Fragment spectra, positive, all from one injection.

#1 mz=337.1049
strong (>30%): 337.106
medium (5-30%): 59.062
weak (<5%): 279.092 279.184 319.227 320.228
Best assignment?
Ion formula C18H18NaO5+; adduct and structure open. This ion alone may not settle the call. Elutes at 45 s.

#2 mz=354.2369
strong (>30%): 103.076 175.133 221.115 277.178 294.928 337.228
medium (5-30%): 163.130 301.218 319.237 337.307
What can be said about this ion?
Unassigned. Elutes at 50 s.

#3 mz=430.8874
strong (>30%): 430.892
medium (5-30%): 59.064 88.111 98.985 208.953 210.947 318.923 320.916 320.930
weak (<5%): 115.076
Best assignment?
Reads as inorganic or metal-containing ion. Elutes at 51 s.

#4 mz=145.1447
strong (>30%): 72.082 [C4H10N+] 145.145 [C6H17N4+ (precursor)]
medium (5-30%): 57.047 70.064 74.074 114.102 [C5H12N3+] 128.116
weak (<5%): 60.055 89.109 97.077
Which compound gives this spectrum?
Ion formula probably C6H17N4+. This spectrum alone may not be enough to confirm it. Elutes at 52 s.
Ranked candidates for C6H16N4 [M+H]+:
N6-Methylagmatine, CNC(=N)NCCCCN 0.24
other 0.76

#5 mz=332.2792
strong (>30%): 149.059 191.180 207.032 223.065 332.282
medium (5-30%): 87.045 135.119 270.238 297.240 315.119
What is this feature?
By mass alone: 87.045 C4H7O2+. Elutes at 53 s.

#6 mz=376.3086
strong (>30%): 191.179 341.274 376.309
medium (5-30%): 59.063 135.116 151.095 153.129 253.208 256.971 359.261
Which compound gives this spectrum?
By mass alone: 135.116 C10H15+. Elutes at 53 s.

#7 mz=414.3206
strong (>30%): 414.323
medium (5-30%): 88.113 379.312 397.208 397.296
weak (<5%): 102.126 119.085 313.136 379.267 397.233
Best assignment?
By mass alone: 119.085 C9H11+, 88.113 C5H14N+. Elutes at 53 s.

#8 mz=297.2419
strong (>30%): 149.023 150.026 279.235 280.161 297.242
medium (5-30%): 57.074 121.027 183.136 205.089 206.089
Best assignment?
Ion formula probably C18H33O3+. This spectrum alone may not be enough to confirm it. Elutes at 55 s.

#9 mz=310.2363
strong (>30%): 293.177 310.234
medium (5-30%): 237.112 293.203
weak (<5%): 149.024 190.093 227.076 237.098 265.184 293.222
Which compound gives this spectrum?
Ion formula C16H33NNaO3+; adduct and structure open. This ion alone may not settle the call. Elutes at 58 s.

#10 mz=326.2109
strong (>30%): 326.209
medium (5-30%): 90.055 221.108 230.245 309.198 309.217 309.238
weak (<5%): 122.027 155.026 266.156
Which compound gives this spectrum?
By mass alone: 90.055 C3H8NO2+. Elutes at 58 s.

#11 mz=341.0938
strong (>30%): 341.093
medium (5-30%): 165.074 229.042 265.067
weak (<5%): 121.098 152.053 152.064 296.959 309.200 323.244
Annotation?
Unknown. Elutes at 63 s.

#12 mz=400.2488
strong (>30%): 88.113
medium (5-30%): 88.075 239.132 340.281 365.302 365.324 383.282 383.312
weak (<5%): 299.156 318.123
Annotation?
By mass alone: 88.113 C5H14N+, 88.075 C4H10NO+. Elutes at 63 s.

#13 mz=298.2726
strong (>30%): 151.028 245.227 [C18H29+] 263.235 [C18H31O+] 280.263 [C18H34NO+] 281.162 298.269
medium (5-30%): 133.102 [C10H13+] 149.025 150.023 281.248 [C18H33O2+]
Best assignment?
Ion formula probably C18H36NO2+. Elutes at 85 s.

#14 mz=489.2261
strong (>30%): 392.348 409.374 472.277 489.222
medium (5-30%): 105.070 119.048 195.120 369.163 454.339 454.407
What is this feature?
By mass alone: 105.070 C8H9+. Elutes at 89 s.

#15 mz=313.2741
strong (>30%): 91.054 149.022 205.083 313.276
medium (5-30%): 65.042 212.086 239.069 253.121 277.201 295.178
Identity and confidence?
Ion formula probably C19H37O3+. Possibly formed in the source. Elutes at 98 s.

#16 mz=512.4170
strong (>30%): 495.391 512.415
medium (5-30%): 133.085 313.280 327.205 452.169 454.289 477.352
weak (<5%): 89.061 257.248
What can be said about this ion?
Ion C26H58NO8+, likely [M+NH4]+ of C26H54O8; structure open. Elutes at 101 s.

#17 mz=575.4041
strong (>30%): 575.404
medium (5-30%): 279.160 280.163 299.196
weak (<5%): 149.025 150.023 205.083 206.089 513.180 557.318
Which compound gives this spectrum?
Ranked ion formulas (unconfirmed): C33H55N2O6+ (score 0.12, explains 73%). Elutes at 102 s.

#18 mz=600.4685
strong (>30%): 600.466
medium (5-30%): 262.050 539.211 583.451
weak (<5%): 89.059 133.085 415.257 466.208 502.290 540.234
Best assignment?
Ion formula probably C30H66NO10+. Elutes at 104 s.

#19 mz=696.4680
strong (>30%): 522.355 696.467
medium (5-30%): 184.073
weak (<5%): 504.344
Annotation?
Ranked ion formulas (unconfirmed): C38H66NO10+ (score 0.24, explains 87%). Elutes at 104 s.

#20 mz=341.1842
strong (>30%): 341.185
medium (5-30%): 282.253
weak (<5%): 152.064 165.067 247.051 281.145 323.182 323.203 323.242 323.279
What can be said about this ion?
Unassigned. Elutes at 113 s.

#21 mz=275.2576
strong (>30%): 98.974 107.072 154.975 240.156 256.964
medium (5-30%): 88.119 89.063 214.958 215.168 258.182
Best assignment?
Ion formula probably C16H35O3+. This spectrum alone may not be enough to confirm it. Elutes at 120 s.

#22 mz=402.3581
strong (>30%): 283.263 [C18H35O2+] 402.357 [C23H48NO4+ (precursor)]
weak (<5%): 59.063 127.116 385.293
Best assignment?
Ion formula probably C23H48NO4+. This scan alone may not settle the call. Elutes at 126 s.

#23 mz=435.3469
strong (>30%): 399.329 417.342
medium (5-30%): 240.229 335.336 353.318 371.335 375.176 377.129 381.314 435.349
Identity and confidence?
Ion formula probably C27H47O4+. Elutes at 128 s.

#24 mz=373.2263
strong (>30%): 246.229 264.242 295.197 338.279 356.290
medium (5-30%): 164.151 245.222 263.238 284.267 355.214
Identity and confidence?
Mass differences fit H2O to 355.214. Elutes at 136 s.

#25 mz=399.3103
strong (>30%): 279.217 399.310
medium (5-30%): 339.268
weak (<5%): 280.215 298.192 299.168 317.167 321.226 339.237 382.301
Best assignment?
Ranked ion formulas (unconfirmed): C23H43O5+ (score 0.16, explains 20%). Elutes at 136 s.

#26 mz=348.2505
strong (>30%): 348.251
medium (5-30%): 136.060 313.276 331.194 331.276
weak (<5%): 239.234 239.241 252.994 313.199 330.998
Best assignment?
Unknown. Elutes at 138 s.

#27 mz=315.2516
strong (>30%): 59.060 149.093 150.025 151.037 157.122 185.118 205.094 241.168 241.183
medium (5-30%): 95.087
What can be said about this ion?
Ion formula probably C18H35O4+. Elutes at 146 s.

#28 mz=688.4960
strong (>30%): 483.369 [C28H51O6+] 653.463 [C37H65O9+] 688.496 [C37H70NO10+ (precursor)]
medium (5-30%): 227.127 [C12H19O4+] 397.223 415.230 [C21H35O8+] 628.456 [C35H64O9+•] 671.474 [C37H67O10+]
weak (<5%): 171.100 [C9H15O3+] 547.468 [C35H63O4+]
Best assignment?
Ion formula probably C37H70NO10+. Elutes at 148 s.

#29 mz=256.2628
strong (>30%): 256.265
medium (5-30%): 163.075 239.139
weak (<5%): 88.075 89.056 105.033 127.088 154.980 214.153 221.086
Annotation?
Ion formula probably C16H34NO+. Elutes at 150 s.

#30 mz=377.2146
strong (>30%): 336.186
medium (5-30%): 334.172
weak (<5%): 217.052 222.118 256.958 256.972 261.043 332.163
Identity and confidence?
Unassigned. Elutes at 151 s.

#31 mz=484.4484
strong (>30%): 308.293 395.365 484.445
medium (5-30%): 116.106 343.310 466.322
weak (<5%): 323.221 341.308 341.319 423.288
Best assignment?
Ranked ion formulas (unconfirmed): C33H58NO+ (score 0.25, explains 47%). Elutes at 158 s.

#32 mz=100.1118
strong (>30%): 55.057 83.086 [C6H11+] 100.112 [C6H14N+ (precursor)]
medium (5-30%): 53.042
weak (<5%): 58.030
Annotation?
Ion formula probably C6H14N+. This spectrum alone may not be enough to confirm it. Elutes at 158 s.

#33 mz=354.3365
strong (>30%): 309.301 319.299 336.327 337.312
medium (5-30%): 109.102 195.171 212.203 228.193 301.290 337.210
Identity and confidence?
Mass differences fit H2O to 336.327, H2O + NH3 to 319.299. Elutes at 159 s.

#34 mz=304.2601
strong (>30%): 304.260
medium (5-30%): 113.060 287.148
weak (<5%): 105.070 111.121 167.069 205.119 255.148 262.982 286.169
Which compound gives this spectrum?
Ion formula C18H35NNaO+; adduct and structure open. This ion alone may not settle the call. Elutes at 163 s.

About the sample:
Organism or sample type: Aedes albopictus
Sample metadata: material: eggs; treatment: short day photoperiod (8h light:16h dark), diapause; method: QTOF positive mode; time: 11 days post-oviposition
Title: Metabolomics Workbench ST000722 - GNPS - Metabolomics of Diapause in Aedes albopictus
